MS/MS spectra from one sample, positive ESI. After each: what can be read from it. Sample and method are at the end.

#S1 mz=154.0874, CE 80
43.018 <31> (C2H3O+)
55.055 <45> (C4H7+)
56.050 <33> (C3H6N+)
67.055 <27> (C5H7+)
70.066 <30> (C4H8N+)
80.050 <30> (C5H6N+)
94.066 <27> (C6H8N+)
95.061 <100>
108.081 <25> (C7H10N+)
126.056 <26> (C6H8NO2+)
Call: Composition C8H12NO2+; not identified further. (p = 0.92).

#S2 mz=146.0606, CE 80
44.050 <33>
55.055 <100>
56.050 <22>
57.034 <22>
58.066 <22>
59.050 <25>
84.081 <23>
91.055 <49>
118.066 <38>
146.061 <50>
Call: Composition C9H8NO+; not identified further.

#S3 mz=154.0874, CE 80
43.018 <22> (C2H3O+)
55.055 <36> (C4H7+)
56.050 <25> (C3H6N+)
67.055 <25> (C5H7+)
70.066 <27> (C4H8N+)
94.066 <23> (C6H8N+)
95.061 <100>
108.082 <23> (C7H10N+)
110.061 <24> (C6H8NO+)
126.056 <29> (C6H8NO2+)
Call: Ion C8H12NO2+, likely [M+H]+ of C8H11NO2; structure open. (p = 0.70).

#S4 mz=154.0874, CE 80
42.034 <27> (C2H4N+)
55.055 <39> (C4H7+)
56.050 <25> (C3H6N+)
67.055 <30> (C5H7+)
70.066 <27> (C4H8N+)
81.070 <26> (C6H9+)
94.066 <33> (C6H8N+)
95.061 <100>
108.045 <35> (C6H6NO+)
108.081 <43> (C7H10N+)
Call: Ion C8H12NO2+, likely [M+H]+ of C8H11NO2; structure open. (p = 0.70).

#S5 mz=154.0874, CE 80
43.018 <23> (C2H3O+)
55.054 <28> (C4H7+)
56.050 <21> (C3H6N+)
67.055 <26> (C5H7+)
80.050 <26> (C5H6N+)
91.055 <22> (C7H7+)
94.066 <26> (C6H8N+)
95.061 <100>
108.081 <26> (C7H10N+)
136.077 <21> (C8H10NO+)
Call: Ion C8H12NO2+, likely [M+H]+ of C8H11NO2; structure open. (p = 0.70).

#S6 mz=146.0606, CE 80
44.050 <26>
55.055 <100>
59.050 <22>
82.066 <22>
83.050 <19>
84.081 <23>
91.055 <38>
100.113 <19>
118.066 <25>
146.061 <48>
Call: Composition C9H8NO+; not identified further.

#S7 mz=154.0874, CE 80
42.034 <25> (C2H4N+)
43.018 <36> (C2H3O+)
55.055 <32> (C4H7+)
56.050 <31> (C3H6N+)
67.055 <44> (C5H7+)
70.066 <41> (C4H8N+)
80.050 <32> (C5H6N+)
94.066 <41> (C6H8N+)
95.061 <100>
108.082 <30> (C7H10N+)
Call: Composition C8H12NO2+; not identified further. (p = 0.92).

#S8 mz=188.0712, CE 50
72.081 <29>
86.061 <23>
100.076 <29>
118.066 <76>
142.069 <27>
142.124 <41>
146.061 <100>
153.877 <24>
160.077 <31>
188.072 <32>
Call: Composition C11H10NO2+; not identified further.

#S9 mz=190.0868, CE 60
55.055 <70> (C4H7+)
70.066 <73> (C4H8N+)
91.055 <62> (C7H7+)
144.082 <81> (C10H10N+)
147.069 <77> (C9H9NO+•)
153.867 <54>
153.875 <63>
162.056 <60> (C9H8NO2+)
162.093 <60> (C10H12NO+)
190.087 <100> (C11H12NO2+ precursor)
Call: Ion C11H12NO2+, likely [M+H]+ of C11H11NO2; structure open. (p = 0.75).
Ranked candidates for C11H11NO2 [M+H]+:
1,3-dimethylisoquinoline-6,8-diol, Cc1cc2cc(O)cc(O)c2c(C)n1: 14%
4-hydroxy-3,7-dimethyl-1H-indole-2-carbaldehyde, Cc1ccc(O)c2c(C)c(C=O)[nH]c12: 5%
something else: 81%

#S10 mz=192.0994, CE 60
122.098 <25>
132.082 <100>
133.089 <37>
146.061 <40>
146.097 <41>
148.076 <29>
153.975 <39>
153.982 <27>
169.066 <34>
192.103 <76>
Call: Low-mass fragments fit 148.076 C9H10NO+, 122.098 C8H12N+. No confident formula. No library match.

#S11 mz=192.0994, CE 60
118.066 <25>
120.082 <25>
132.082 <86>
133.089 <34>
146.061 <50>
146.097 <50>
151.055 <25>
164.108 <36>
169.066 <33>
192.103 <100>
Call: No confident formula. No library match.

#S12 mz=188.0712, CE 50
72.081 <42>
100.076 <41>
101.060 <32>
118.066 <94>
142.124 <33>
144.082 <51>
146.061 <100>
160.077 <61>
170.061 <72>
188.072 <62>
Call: Composition C11H10NO2+; not identified further.

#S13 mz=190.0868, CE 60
55.055 <72> (C4H7+)
91.055 <51> (C7H7+)
106.074 <54>
120.082 <63> (C8H10N+)
132.082 <52> (C9H10N+)
144.082 <93> (C10H10N+)
147.069 <73> (C9H9NO+•)
153.866 <46>
162.092 <55> (C10H12NO+)
190.088 <100> (C11H12NO2+ precursor)
Call: Ion C11H12NO2+, likely [M+H]+ of C11H11NO2; structure open. (p = 0.81).

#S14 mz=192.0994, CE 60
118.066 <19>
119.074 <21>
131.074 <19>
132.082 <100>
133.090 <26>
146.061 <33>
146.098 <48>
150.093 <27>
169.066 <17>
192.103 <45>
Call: No confident formula. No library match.

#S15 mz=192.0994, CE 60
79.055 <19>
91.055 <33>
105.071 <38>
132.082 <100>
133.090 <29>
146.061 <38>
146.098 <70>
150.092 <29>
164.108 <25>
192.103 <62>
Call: Low-mass fragments fit 79.055 C6H7+. No confident formula. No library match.

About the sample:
Mass spectrometer: Thermo Orbitrap Exploris 480
Preparation in this study: Lyophilized feces extracted with ice-cold 50% methanol, bead homogenized, filtered, C18 SPE in 96-well plate, reconstituted in 2% acetonitrile; reversed-phase CORTECS T3 UPLC, Exploris 480 positive PRM.
This injection: extract: 50% methanol, C18 solid phase extraction; clinical group: ME/CFS patient; material: feces; chromatography: Reversed phase; CORTECS UPLC T3 (50 x 2.1mm, 1.6um); sample source: Fecal sample
Study: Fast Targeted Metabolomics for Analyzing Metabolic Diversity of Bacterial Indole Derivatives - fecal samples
